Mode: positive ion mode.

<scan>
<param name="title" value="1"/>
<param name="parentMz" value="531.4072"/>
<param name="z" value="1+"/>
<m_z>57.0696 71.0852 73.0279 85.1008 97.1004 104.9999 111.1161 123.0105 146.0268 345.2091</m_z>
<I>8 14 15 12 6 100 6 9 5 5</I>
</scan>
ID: Likely CCCCCCCCCCCCOC(=O)CCSCCC(=O)OCCCCCCC(O)CCCCC or a close isomer (C30H58O5S, [M+H]+). Class: Carboxylic acids and derivatives. (p = 0.84). Elutes at 12.5 min.
Candidates for C30H58O5S [M+H]+, with the chance of each: Didodecyl 3,3'-sulphinylbispropionate, CCCCCCCCCCCCOC(=O)CC[S+]([O-])CCC(=O)OCCCCCCCCCCCC (0.30) | CCCCCCCCCCCCOC(=O)CCSCCC(=O)OCCCCCCC(O)CCCCC (0.05) | CCCCCCCCCCCCOC(=O)CCSCC(O)C(=O)OCCCCCCCCCCCC (0.04) | CC(C)CCCCCCCCCOC(=O)CC[S+]([O-])CCC(=O)OCCCCCCCCCC(C)C (in silico) (0.03) | CCCCCCCCCCCCOC(=O)CCSCCC(=O)OCCCCCCCCCCCCO (in silico) (0.03) | not listed (0.55)
Peaks: 57.0696: C4H9+ | 71.0852: C5H11+ | 73.0279: C3H5O2+ | 85.1008: C6H13+ | 97.1004: C7H13+ | 104.9999: C3H5O2S+ | 111.1161: C8H15+ | 123.0105: C3H7O3S+

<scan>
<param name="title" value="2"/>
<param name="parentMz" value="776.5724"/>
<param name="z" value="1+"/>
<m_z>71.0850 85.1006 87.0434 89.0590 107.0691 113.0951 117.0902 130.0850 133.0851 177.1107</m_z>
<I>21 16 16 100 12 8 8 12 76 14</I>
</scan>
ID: Ion C38H82NO14+, likely [M+NH4]+ of C38H78O14; structure open. Class: Organooxygen compounds. (p = 0.88). Elutes at 10.1 min.
Candidates for C38H78O14 [M+NH4]+, with the chance of each: CCCCCCCCCCCCOCCOCCOCCOCCOCCOCCOCCOCCOCCOCCOCCOCCOCCO (0.47) | not listed (0.53)
Peaks: 71.0850: C5H11+ | 85.1006: C6H13+ | 87.0434: C4H7O2+ | 89.0590: C4H9O2+ | 107.0691: C4H11O3+ | 113.0951: C7H13O+ | 117.0902: C6H13O2+ | 133.0851: C6H13O3+ | 177.1107: C8H17O4+

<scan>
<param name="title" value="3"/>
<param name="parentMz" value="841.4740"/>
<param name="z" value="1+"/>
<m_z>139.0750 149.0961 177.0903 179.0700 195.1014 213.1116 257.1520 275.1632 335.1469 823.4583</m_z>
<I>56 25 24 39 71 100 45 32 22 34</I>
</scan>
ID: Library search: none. Formula: undetermined. Fragments with one fitting formula: 139.0750 C8H11O2+. Elutes at 11.2 min.

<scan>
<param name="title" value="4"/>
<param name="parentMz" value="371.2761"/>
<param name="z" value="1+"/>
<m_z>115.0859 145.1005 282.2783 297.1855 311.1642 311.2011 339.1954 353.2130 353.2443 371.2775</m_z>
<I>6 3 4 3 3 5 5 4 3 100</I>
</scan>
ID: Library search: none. Formula: undetermined. Fragments with one fitting formula: 145.1005 C11H13+, 115.0859 C5H11N2O+. Elutes at 10.0 min.

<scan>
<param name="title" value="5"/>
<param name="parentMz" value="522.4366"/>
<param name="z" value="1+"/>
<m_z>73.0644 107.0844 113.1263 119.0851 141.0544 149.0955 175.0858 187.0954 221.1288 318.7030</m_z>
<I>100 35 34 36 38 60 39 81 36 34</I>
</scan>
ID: Best ion formula, uncertain: C28H60NO7+. This ion alone may not settle the call. (p = 0.79). Elutes at 10.7 min.
Peaks: 73.0644: C4H9O+ | 107.0844: C8H11+ | 119.0851: C9H11+ | 141.0544: C7H9O3+ | 149.0955: C10H13O+ | 187.0954: C9H15O4+

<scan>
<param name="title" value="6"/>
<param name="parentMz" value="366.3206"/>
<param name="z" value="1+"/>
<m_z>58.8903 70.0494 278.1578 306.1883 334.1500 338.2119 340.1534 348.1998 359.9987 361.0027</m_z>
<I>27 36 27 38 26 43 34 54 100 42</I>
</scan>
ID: Ion formula C19H44NO5+; adduct and structure open. A better scan would help confirm this. Elutes at 10.0 min.

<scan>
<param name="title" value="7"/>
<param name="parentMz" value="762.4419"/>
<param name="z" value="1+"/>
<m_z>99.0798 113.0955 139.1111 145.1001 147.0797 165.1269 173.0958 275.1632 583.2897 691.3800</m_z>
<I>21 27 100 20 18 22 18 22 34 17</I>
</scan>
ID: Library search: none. Formula: undetermined. Fragments with one fitting formula: 165.1269 C11H17O+, 145.1001 C11H13+, 139.1111 C9H15O+, 113.0955 C7H13O+, 99.0798 C6H11O+. Elutes at 9.3 min.

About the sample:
Source given for the study: environmental samples
Acquired on: LTQ Orbitrap Elite
Material: seawater dissolved organic matter
Extract: PPL solid-phase extraction
Method: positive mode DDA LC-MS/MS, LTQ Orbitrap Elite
Setting: coastal pier, diel sampling
Data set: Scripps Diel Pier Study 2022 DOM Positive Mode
